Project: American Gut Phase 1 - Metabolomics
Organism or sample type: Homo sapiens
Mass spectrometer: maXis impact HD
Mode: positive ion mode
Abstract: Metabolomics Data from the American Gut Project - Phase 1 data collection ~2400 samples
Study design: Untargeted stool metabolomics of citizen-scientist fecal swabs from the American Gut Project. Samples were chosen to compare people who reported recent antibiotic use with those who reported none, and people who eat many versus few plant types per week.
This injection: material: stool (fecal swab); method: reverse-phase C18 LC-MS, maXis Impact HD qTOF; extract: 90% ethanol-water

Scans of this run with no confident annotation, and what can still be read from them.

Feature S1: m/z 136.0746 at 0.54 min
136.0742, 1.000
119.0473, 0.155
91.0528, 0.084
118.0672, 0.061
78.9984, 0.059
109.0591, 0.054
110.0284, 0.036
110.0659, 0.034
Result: Neutral losses: NH3 to 119.0473, CH3NO to 91.0528.

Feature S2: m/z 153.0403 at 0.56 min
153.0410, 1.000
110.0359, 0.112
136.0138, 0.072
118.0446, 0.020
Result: Composition C5H5N4O2+; not identified further.

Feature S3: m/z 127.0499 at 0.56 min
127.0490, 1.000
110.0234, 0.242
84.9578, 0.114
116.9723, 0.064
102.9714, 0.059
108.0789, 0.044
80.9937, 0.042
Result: Composition C5H7N2O2+; not identified further. This scan alone may not settle the call.

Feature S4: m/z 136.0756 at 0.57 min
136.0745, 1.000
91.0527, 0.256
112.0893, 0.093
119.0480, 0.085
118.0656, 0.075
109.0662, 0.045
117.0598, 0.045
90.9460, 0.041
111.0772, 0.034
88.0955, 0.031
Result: Composition C8H10NO+; not identified further. This scan alone may not settle the call.

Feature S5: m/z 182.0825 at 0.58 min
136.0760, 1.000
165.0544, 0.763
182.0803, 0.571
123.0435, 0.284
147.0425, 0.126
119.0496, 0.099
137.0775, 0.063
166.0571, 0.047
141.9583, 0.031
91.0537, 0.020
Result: [M+H]+ of C9H11NO3, probably Tyrosine, NC(Cc1ccc(O)cc1)C(=O)O. Likely class: Carboxylic acids and derivatives.
Peak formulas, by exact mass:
119.0496 C8H7O+ loss of CH5NO2
123.0435 C7H7O2+ loss of C2H5NO
136.0760 C8H10NO+ tyrosine immonium
165.0544 C9H9O3+ loss of NH3
182.0803 C9H12NO3+ (precursor)
Chance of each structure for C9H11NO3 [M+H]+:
Tyrosine, NC(Cc1ccc(O)cc1)C(=O)O: 90%
not listed: 10%

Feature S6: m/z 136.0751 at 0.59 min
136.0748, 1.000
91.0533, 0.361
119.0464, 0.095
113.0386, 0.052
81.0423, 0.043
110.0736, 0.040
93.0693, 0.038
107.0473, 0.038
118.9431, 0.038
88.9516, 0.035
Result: Composition C8H10NO+; not identified further. This scan alone may not settle the call.
Peak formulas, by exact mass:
91.0533 C7H7+ loss of CH3NO
93.0693 C7H9+ loss of HNCO
136.0748 C8H10NO+ (precursor)

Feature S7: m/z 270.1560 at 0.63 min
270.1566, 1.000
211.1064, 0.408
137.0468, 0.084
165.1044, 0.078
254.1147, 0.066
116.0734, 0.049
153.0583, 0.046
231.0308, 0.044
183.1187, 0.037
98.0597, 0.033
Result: Ion C11H20N5O3+, likely [M+H]+ of C11H19N5O3; structure open. Likely class: Carboxylic acids and derivatives. This scan alone may not settle the call.
Peak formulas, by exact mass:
98.0597 C5H8NO+
137.0468 C7H7NO2+•
211.1064 C10H15N2O3+ loss of CH5N3
270.1566 C11H20N5O3+ (precursor)
Chance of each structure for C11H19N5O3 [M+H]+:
N=C(N)NCCCC1NC(=O)C2CC(O)CN2C1=O (in silico): 13%
NC(N)=NCCCC1NC2CCC(C(=O)O)N2C1=O (in silico): 3%
not listed: 84%

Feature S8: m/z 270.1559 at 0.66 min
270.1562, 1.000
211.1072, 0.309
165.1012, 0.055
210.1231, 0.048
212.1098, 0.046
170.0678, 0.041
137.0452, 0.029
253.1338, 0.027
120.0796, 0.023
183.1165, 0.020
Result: Ion C11H20N5O3+, likely [M+H]+ of C11H19N5O3; structure open. Likely class: Carboxylic acids and derivatives.
Peak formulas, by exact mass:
120.0796 C8H10N+
137.0452 C5H5N4O+
165.1012 C9H13N2O+
170.0678 C5H8N5O2+
210.1231 C10H16N3O2+ loss of CH4N2O
211.1072 C10H15N2O3+ loss of CH5N3
270.1562 C11H20N5O3+ (precursor)
Chance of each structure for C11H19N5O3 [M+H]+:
N=C(N)NCCCC1NC(=O)C2CC(O)CN2C1=O (in silico): 15%
NC(N)=NCCCC1NC2CCC(C(=O)O)N2C1=O (in silico): 3%
not listed: 82%
